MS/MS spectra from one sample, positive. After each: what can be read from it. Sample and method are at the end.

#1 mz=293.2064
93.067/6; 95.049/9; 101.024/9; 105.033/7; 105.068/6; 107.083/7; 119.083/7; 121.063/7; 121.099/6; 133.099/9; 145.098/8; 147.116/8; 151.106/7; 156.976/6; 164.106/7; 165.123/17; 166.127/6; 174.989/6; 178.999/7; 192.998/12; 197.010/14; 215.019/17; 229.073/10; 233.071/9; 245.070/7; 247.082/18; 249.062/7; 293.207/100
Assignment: Tentative composition C16H30NaO3+. This scan alone may not settle the call. Elutes at 378 s.

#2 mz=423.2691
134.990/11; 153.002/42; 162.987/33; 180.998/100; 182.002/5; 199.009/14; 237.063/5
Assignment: Formula candidates: C23H39N2O3S+ (score 0.15, explains 88%). Elutes at 446 s.

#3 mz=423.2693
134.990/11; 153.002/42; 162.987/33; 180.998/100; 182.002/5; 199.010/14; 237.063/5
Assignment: Formula candidates: C23H39N2O3S+ (score 0.15, explains 88%). Elutes at 447 s.

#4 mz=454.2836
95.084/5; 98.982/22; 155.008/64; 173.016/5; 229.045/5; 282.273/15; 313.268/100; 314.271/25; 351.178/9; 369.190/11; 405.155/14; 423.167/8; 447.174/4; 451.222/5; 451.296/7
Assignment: Tentative composition C24H40NO7+. This spectrum alone may not be enough to confirm it. Much of the strong signal is not assigned to this ion. Elutes at 385 s.

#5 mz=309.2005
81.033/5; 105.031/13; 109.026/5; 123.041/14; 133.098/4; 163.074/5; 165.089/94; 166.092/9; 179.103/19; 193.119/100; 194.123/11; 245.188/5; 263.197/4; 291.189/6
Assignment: Formula candidates: C13H29N2O6+ (score 0.65, explains 85%). Top candidate: [M+H]+ of C13H28N2O6. Elutes at 384 s.

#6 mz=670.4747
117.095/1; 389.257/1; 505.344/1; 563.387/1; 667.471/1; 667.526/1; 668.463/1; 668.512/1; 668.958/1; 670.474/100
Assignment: Tentative composition C35H70NNaO7P+. Another ion of the same compound would help confirm this. Elutes at 524 s.

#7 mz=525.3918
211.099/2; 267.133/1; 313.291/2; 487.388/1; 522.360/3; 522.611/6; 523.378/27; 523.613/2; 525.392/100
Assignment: Formula candidates: C29H53N2O6+ (score 0.16, explains 65%). Elutes at 512 s.

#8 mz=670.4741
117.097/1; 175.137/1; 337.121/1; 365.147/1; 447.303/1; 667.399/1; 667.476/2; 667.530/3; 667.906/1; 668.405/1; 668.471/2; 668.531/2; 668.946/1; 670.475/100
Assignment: Tentative composition C35H70NNaO7P+. Another ion of the same compound would help confirm this. Elutes at 523 s.

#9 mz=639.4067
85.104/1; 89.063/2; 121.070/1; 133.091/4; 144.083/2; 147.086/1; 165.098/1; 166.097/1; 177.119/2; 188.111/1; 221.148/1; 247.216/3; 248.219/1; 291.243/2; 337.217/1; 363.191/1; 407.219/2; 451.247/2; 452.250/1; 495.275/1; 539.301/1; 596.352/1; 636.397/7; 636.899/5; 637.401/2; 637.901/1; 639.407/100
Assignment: Tentative composition C33H60NaO10+. Another ion of the same compound would help confirm this. Elutes at 416 s.

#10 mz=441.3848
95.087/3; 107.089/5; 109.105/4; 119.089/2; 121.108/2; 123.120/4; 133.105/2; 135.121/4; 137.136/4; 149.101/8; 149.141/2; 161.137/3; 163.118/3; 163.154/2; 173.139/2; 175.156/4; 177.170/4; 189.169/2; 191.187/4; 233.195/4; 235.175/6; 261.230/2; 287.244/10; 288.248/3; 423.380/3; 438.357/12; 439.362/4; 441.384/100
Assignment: By mass alone: 163.154 C6H19N4O+, 149.141 C5H17N4O+, 95.087 C7H11+. Elutes at 534 s.

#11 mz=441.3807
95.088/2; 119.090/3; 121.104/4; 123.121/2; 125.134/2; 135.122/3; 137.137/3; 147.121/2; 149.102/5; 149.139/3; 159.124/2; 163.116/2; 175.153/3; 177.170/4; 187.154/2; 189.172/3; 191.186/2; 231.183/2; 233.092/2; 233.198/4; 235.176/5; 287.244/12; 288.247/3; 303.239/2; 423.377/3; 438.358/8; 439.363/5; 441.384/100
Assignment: By mass alone: 149.139 C5H17N4O+, 125.134 C9H17+. Elutes at 533 s.

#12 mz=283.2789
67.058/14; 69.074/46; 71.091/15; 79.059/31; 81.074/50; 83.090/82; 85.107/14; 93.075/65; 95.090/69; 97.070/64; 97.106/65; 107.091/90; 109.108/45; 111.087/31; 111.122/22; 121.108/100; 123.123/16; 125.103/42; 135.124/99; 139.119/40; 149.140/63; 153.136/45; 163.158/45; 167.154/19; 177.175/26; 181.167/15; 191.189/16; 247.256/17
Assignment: Precursor loses 2 H2O to 247.256. Elutes at 428 s.

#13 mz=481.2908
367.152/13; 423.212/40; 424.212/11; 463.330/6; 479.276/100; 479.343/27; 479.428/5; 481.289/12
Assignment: Ion C32H37N2O2+, likely [M+H]+ of C32H36N2O2; structure open. Much of the strong signal is not assigned to this ion. Elutes at 497 s.

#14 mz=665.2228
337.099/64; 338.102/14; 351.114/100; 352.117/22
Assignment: Formula candidates: C35H37O13+ (score 0.14, explains 93%). Elutes at 379 s.

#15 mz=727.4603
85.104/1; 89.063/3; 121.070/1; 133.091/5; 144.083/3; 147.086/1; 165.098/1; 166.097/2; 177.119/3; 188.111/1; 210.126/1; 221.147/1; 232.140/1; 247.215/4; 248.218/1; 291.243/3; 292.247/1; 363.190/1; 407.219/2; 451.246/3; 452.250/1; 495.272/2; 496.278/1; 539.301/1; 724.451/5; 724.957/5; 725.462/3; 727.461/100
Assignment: Tentative composition C37H68NaO12+. Another ion of the same compound would help confirm this. Elutes at 415 s.

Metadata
Sample origin: Homo sapiens
Acquired on: impact
Clinical group: healthy
Material: feces
Extract: methanol-water (1:1)
Method: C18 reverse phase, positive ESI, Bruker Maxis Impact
Project: SEED Grants - - Fecal
Tags: GNPS, SEED Grants, Metabolomics, Fecal
Accession: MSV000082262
